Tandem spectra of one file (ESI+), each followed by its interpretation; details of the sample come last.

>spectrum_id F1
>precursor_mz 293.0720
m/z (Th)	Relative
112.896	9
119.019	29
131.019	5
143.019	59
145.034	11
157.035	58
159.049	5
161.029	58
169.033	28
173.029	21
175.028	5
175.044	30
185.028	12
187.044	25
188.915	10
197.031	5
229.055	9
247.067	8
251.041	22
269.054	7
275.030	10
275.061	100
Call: Mass differences fit H2O to 275.061, C5H8O4 to 161.029. CE 27.5.

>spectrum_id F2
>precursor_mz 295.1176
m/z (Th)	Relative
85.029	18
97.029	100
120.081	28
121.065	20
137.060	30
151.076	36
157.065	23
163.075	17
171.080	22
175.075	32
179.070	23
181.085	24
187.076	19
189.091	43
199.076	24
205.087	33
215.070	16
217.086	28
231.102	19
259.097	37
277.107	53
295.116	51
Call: Mass differences fit H2O to 277.107, 2 H2O to 259.097, CH2O2 + H2O to 231.102, C5H8O4 to 163.075. Fragments with one fitting formula: 151.076 C9H11O2+, 137.060 C8H9O2+, 121.065 C8H9O+, 120.081 C8H10N+, 97.029 C5H5O2+, 85.029 C4H5O2+. CE 27.5.

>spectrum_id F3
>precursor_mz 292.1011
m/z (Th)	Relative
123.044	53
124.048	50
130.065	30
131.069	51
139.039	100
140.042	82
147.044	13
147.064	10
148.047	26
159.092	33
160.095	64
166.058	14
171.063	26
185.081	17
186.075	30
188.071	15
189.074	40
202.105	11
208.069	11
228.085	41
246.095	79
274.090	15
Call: Mass differences fit H2O to 274.090, CH2O2 to 246.095, CH2O2 + H2O to 228.085. Fragments with one fitting formula: 139.039 C7H7O3+, 130.065 C9H8N+, 123.044 C7H7O2+. CE 27.5.

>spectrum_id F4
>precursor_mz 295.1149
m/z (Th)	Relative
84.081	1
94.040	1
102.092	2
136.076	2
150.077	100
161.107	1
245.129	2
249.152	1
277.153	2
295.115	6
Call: Tentative composition C11H15N6O4+. (p = 0.56). CE 27.5.
Structure candidates for C11H14N6O4 [M+H]+, most likely first: CNc1ncnc2c1ncn2C1OC(C(=O)O)C(N)C1O 0.17 | CC(O)C(NC(=O)N(C)c1ncnc2nc[nH]c12)C(=O)O 0.04 | something else 0.79
Assigned peaks: 295.115 precursor | 150.077 C6H8N5+

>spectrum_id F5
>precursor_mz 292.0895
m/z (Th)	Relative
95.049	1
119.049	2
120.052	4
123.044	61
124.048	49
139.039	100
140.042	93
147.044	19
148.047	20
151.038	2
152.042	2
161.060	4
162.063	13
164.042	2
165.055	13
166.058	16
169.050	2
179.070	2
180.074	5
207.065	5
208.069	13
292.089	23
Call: Fragments with one fitting formula: 139.039 C7H7O3+, 123.044 C7H7O2+. CE 27.5.

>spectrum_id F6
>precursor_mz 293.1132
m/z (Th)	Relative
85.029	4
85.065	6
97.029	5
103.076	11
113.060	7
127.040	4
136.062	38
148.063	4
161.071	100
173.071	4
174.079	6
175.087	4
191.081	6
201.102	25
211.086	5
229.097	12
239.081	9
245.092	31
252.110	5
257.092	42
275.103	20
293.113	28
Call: Mass differences fit H2O to 275.103, 2 H2O to 257.092, CH2O2 + H2O to 229.097, C5H8O4 to 161.071. Fragments with one fitting formula: 136.062 C5H6N5+, 113.060 C6H9O2+, 103.076 C5H11O2+, 97.029 C5H5O2+, 85.065 C5H9O+. CE 27.5.

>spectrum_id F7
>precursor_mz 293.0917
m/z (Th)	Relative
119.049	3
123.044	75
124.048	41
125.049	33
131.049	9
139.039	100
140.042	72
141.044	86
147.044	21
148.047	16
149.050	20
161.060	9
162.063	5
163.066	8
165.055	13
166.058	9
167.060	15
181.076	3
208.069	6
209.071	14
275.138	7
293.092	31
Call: Fragments with one fitting formula: 139.039 C7H7O3+, 123.044 C7H7O2+. CE 27.5.

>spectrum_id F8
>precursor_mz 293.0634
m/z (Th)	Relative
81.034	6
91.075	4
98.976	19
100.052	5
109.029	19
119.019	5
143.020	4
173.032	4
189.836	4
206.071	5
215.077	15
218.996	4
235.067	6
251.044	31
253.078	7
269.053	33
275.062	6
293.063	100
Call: Fragments with one fitting formula: 109.029 C6H5O2+, 91.075 C4H11O2+. CE 27.5.

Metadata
Organism listed for the study: Taxus wallichiana var. chinensis
Acquired on: Q Exactive
Dataset: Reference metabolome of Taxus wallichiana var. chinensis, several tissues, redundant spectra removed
